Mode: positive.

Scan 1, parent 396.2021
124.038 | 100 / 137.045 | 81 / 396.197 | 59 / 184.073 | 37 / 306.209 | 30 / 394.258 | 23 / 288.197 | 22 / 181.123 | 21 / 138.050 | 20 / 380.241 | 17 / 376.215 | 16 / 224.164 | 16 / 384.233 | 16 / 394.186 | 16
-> Tentative formulas, best first: C20H30NO7+ 0.28. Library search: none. Observed at 3.6 min.

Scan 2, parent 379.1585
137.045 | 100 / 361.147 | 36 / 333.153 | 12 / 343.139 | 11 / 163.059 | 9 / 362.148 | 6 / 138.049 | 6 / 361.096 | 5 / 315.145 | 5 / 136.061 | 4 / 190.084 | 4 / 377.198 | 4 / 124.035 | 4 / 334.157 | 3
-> Losses from the precursor: H2O to 361.147, 2 H2O to 343.139, CH2O2 to 333.153. Tentative formulas, best first: C17H23N4O6+ 0.12. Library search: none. Observed at 3.3 min.

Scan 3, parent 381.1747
137.046 | 100 / 184.069 | 20 / 363.172 | 19 / 208.135 | 16 "C12H18NO2+" / 209.128 | 12 / 132.069 | 8 / 162.092 | 7 "C10H12NO+" / 379.201 | 7 / 180.068 | 7 / 221.104 | 7 "C13H14N2Na+" / 364.178 | 6 / 213.095 | 6 / 346.147 | 6 / 228.097 | 6
-> Ion formula probably C20H26N2NaO4+. This ion alone may not settle the call. Observed at 3.1 min.

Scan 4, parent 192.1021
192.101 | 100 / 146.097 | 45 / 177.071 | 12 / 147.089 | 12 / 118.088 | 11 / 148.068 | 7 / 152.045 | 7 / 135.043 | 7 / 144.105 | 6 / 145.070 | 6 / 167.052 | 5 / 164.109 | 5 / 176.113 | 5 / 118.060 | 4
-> Ion formula probably C11H14NO2+. Observed at 0.5 min.

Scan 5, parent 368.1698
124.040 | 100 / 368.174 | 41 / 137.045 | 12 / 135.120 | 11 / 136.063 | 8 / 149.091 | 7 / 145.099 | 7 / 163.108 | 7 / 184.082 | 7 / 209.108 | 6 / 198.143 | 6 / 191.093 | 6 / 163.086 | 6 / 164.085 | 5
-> Fragments with one fitting formula: 149.091 C5H13N2O3+. Tentative formulas, best first: C19H22N5O3+ 0.08. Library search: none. Observed at 2.8 min.

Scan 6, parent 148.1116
148.112 | 100 "C10H14N+ precursor" / 133.089 | 50 / 132.080 | 14 "C9H10N+" / 134.094 | 8 / 105.059 | 7 / 138.090 | 6 / 146.094 | 5 / 106.063 | 4 / 118.066 | 4 "C8H8N+" / 134.071 | 4 / 122.062 | 4 / 138.065 | 3 / 104.044 | 3 / 124.076 | 3
-> Ion formula probably C10H14N+. This spectrum alone may not be enough to confirm it. Observed at 0.5 min.
Candidates for C10H13N [M+H]+, with the chance of each: 0.14 Actinidine, Cc1cncc2c1CCC2C; 0.86 not listed

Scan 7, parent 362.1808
230.139 | 100 "C12H16N5+" / 150.065 | 51 "C7H8N3O+" / 137.050 | 12 / 362.180 | 12 "C17H24N5O4+ precursor" / 231.122 | 10 "C12H15N4O+" / 192.099 | 9 "C6H14N3O4+" / 212.109 | 9 / 204.080 | 9 "C15H10N+" / 105.111 | 7 / 201.122 | 7 / 238.189 | 7 / 346.123 | 7 / 256.195 | 7 / 301.072 | 7
-> Likely formula C17H23N5O4 ([M+H]+, ion C17H24N5O4+). Observed at 3.1 min.
Candidates for C17H23N5O4 [M+H]+, with the chance of each: 0.44 CCCCC#Cc1nc(NC)c2ncn(C3OC(CO)C(O)C3O)c2n1; 0.07 OCC1OC(n2cnc3c(NC4CC5CCC4C5)ncnc32)C(O)C1O; 0.49 not listed

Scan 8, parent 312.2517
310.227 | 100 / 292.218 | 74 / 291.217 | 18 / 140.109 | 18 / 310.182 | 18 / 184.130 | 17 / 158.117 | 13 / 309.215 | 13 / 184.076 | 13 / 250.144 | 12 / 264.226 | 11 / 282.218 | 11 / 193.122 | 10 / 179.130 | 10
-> Ion formula probably C18H34NO3+. This scan alone may not settle the call. Some main peaks are unassigned, so the spectrum may be mixed. Observed at 3.9 min.

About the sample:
Source given for the study: animalia
Acquired on: maXis
Preparation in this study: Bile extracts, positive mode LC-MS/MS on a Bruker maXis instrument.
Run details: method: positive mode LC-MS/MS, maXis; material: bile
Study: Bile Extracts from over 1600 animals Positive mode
